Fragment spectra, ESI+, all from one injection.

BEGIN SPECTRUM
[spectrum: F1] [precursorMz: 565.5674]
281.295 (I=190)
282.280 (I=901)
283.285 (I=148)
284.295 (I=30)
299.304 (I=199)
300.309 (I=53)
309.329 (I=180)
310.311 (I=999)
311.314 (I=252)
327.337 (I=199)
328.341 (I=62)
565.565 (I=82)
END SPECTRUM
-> The ion is C36H73N2O2+. tR 671 s.

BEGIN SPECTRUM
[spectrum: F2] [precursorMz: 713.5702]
409.330 (I=123) [C25H45O4+]
411.345 (I=52)
431.311 (I=61) [C25H44NaO4+]
604.544 (I=36) [C39H72O4+•]
713.571 (I=999) [C43H78NaO6+ precursor]
END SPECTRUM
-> Ion C43H78NaO6+, likely [M+Na]+ of C43H78O6; structure open. Likely class: Glycerolipids. This scan alone may not settle the call. (p = 0.92). tR 691 s.

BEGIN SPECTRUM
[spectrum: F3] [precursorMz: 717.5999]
383.316 (I=61) [C23H43O4+]
411.348 (I=135) [C25H47O4+]
433.337 (I=59)
439.381 (I=64)
461.357 (I=56) [C27H50NaO4+]
579.531 (I=78)
601.515 (I=50) [C37H70NaO4+]
661.538 (I=220) [C39H74NaO6+]
662.542 (I=46)
717.601 (I=999) [C43H82NaO6+ precursor]
END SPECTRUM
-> Ion C43H82NaO6+, likely [M+Na]+ of C43H82O6; structure open. Likely class: Glycerolipids. (p = 0.90). tR 663 s.

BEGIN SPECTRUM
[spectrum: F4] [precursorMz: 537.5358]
281.296 (I=134) [C18H37N2+]
282.279 (I=999) [C18H36NO+]
283.283 (I=228)
284.285 (I=14)
299.305 (I=160) [C18H39N2O+]
300.308 (I=42)
310.313 (I=13)
537.537 (I=23) [C34H69N2O2+ precursor]
END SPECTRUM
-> [M+H]+ of C34H68N2O2; a weak lead is N-[2-(hexadecanoylamino)ethyl]hexadecanamide, CCCCCCCCCCCCCCCC(=O)NCCNC(=O)CCCCCCCCCCCCCCC or something close to it. Likely class: Fatty Acyls. (p = 0.68). tR 718 s.
Candidates for C34H68N2O2 [M+H]+, with the chance of each: N-[2-(hexadecanoylamino)ethyl]hexadecanamide, CCCCCCCCCCCCCCCC(=O)NCCNC(=O)CCCCCCCCCCCCCCC (0.68) | something else (0.32)

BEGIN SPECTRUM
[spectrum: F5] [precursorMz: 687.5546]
239.233 (I=28)
265.249 (I=33) [C16H34NaO+]
383.316 (I=79) [C23H43O4+]
405.302 (I=64)
409.332 (I=71) [C25H45O4+]
410.332 (I=27)
431.308 (I=47)
577.519 (I=119) [C37H69O4+]
578.525 (I=47)
599.503 (I=60) [C39H67O4+]
685.437 (I=231)
687.553 (I=999) [C41H76NaO6+ precursor]
END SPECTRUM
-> The ion is C41H76NaO6+. Likely class: Glycerolipids. (p = 1.00). tR 683 s.

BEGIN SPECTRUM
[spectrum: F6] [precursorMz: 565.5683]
281.290 (I=100)
282.279 (I=999) [C18H36NO+]
283.283 (I=143)
299.307 (I=238)
309.329 (I=150)
310.311 (I=952) [C20H40NO+]
311.316 (I=229)
327.339 (I=169)
328.343 (I=59)
563.376 (I=61)
565.564 (I=74) [C36H73N2O2+ precursor]
END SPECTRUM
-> Tentative composition C36H73N2O2+. The call may need more than this one scan. (p = 0.80). tR 783 s.
Candidates for C36H72N2O2 [M+H]+, with the chance of each: N-[2-(hexadecanoylamino)ethyl]octadecanamide, CCCCCCCCCCCCCCCCCC(=O)NCCNC(=O)CCCCCCCCCCCCCCC (0.11) | CCCCCCCCCCCCCCCC(=O)NCCN(CC)C(=O)CCCCCCCCCCCCCCC (in silico) (0.05) | something else (0.84)

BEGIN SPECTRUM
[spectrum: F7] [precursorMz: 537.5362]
281.294 (I=173) [C18H37N2+]
282.278 (I=999) [C18H36NO+]
283.281 (I=250)
284.282 (I=23)
299.305 (I=154) [C18H39N2O+]
300.311 (I=45)
537.537 (I=43) [C34H69N2O2+ precursor]
END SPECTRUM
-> [M+H]+ of C34H68N2O2; a weak lead is N-[2-(hexadecanoylamino)ethyl]hexadecanamide, CCCCCCCCCCCCCCCC(=O)NCCNC(=O)CCCCCCCCCCCCCCC or something close to it. Likely class: Fatty Acyls. (p = 0.68). tR 650 s.
Candidates for C34H68N2O2 [M+H]+, with the chance of each: N-[2-(hexadecanoylamino)ethyl]hexadecanamide, CCCCCCCCCCCCCCCC(=O)NCCNC(=O)CCCCCCCCCCCCCCC (0.68) | something else (0.32)

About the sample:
Acquired on: maXis
Run type: blank
Method: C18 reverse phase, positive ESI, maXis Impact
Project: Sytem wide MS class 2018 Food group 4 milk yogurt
